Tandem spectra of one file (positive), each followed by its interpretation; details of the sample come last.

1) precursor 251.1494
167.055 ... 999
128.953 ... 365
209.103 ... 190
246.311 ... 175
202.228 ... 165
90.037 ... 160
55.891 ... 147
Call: Likely siloxane background ion. The spectrum may be mixed. Observed at 5.0 min.

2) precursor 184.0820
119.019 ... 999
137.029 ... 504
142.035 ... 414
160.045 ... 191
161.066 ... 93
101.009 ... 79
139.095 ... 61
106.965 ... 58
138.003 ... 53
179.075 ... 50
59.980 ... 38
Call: Probably not a sample metabolite as such: magnesium adduct ion, MgC7H14NO3+. Observed at 4.9 min.

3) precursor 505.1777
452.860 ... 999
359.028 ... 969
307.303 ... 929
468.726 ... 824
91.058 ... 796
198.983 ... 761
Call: Likely siloxane background ion. This scan alone may not settle the call. Observed at 5.0 min.

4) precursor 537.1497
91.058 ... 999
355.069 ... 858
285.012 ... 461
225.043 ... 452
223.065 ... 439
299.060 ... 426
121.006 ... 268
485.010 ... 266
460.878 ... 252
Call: Likely siloxane background ion. Observed at 4.8 min.

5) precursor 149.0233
149.023 ... 999 = C8H5O3+ (precursor)
121.029 ... 181 = C7H5O2+ (CO lost)
74.876 ... 97
Call: Ion formula C8H5O3+; adduct and structure open. This scan alone may not settle the call. Observed at 4.9 min.

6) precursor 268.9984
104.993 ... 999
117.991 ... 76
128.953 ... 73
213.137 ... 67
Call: Probably not a sample metabolite as such: salt cluster ion, C6H9O6Na4+. This scan alone may not settle the call. Observed at 4.9 min.

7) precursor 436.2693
209.117 ... 999 = C12H17O3+
94.007 ... 390
135.080 ... 388 = C9H11O+
361.088 ... 362
Call: Ion formula probably C24H38NO6+. Observed at 5.0 min.

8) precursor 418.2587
135.080 ... 999 = C9H11O+
191.107 ... 786 = C12H15O2+
209.116 ... 586 = C12H17O3+
207.092 ... 389
143.911 ... 375
234.804 ... 352
97.964 ... 352
66.951 ... 302
Call: Ion C24H36NO5+, likely [M+NH4]+ of C24H32O5; structure open. Likely class: Benzene and substituted derivatives. This scan alone may not settle the call. Observed at 4.9 min.
Ranked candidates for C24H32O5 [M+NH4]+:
CCCOCC(O)COc1ccc(C(C)(C)c2ccc(OCC3CO3)cc2)cc1 0.24
CC(C)OCC(O)COc1ccc(C(C)(C)c2ccc(OCC3CO3)cc2)cc1 (in silico) 0.14
other 0.62

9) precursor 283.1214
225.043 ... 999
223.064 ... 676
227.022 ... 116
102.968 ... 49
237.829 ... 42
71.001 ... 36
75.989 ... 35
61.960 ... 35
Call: Likely siloxane background ion. Observed at 4.8 min.

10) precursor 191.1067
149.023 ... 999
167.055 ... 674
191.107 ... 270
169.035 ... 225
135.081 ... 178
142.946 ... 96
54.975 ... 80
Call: Ion formula C12H15O2+; adduct and structure open. Another ion of the same compound would help confirm this. Much of the strong signal is not assigned to this ion. The spectrum may be mixed. Observed at 4.9 min.

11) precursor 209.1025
167.055 ... 999 = C5H11O6+ (C3H6 lost)
135.080 ... 344
149.024 ... 132
149.045 ... 116 = C5H9O5+ (C3H8O lost)
209.102 ... 58 = C8H17O6+ (precursor)
169.035 ... 45
148.825 ... 34
Call: Ion formula probably C8H17O6+. Observed at 5.0 min.
Ranked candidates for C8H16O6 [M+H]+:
propan-2-yl (2S,3R,4R)-2,3,4,5-tetrahydroxypentanoate, CC(C)OC(=O)C(O)C(O)C(O)CO 0.19
other 0.81

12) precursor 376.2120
191.107 ... 999 = C12H15O2+
376.210 ... 991 = C21H30NO5+ (precursor)
209.117 ... 791 = C12H17O3+
135.080 ... 644 = C9H11O+
295.120 ... 285
136.032 ... 241
Call: Likely Bisphenol A (2,3-dihydroxypropyl) glycidyl ether, CC(C)(c1ccc(OCC(O)CO)cc1)c1ccc(OCC2CO2)cc1 (C21H26O5, [M+NH4]+). Likely class: Benzene and substituted derivatives. Observed at 4.8 min.
Ranked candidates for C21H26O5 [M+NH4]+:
Bisphenol A (2,3-dihydroxypropyl) glycidyl ether, CC(C)(c1ccc(OCC(O)CO)cc1)c1ccc(OCC2CO2)cc1 0.90
other 0.10

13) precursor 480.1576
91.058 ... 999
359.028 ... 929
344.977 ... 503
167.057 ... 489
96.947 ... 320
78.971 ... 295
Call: Likely siloxane background ion. Observed at 4.8 min.

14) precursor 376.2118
191.107 ... 999 = C12H15O2+
209.117 ... 872 = C12H17O3+
135.080 ... 662 = C9H11O+
376.210 ... 455 = C21H30NO5+ (precursor)
306.822 ... 350
66.962 ... 252
Call: [M+NH4]+ of C21H26O5; best candidate, uncertain: Bisphenol A (2,3-dihydroxypropyl) glycidyl ether, CC(C)(c1ccc(OCC(O)CO)cc1)c1ccc(OCC2CO2)cc1. Likely class: Benzene and substituted derivatives. Observed at 5.0 min.
Ranked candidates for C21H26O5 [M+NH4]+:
Bisphenol A (2,3-dihydroxypropyl) glycidyl ether, CC(C)(c1ccc(OCC(O)CO)cc1)c1ccc(OCC2CO2)cc1 0.62
other 0.38

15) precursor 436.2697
209.117 ... 999 = C12H17O3+
135.081 ... 378 = C9H11O+
357.880 ... 115
125.087 ... 114
293.931 ... 103
54.057 ... 96
Call: Ion formula probably C24H38NO6+. Observed at 4.8 min.

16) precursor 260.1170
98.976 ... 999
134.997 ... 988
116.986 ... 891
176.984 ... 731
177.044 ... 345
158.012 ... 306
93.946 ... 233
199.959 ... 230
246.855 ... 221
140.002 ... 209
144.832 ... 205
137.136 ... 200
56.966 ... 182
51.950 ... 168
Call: Probably not a sample metabolite as such: calcium adduct ion, CaC10H22NO4+. Observed at 4.9 min.

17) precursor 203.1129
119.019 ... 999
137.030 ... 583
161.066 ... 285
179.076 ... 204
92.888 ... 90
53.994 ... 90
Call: Probably not a sample metabolite as such: magnesium adduct ion, MgC8H19O4+. Observed at 5.0 min.

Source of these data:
Organism or sample type: Homo sapiens
Mass spectrometer: Thermo Scientific Q Exactive Orbitrap
Time: run-in start (before transplantation)
Method: lipidomics positive mode
Clinical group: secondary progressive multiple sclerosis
Material: cerebrospinal fluid
Treatment: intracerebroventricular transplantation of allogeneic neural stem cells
This injection: time group: START
Data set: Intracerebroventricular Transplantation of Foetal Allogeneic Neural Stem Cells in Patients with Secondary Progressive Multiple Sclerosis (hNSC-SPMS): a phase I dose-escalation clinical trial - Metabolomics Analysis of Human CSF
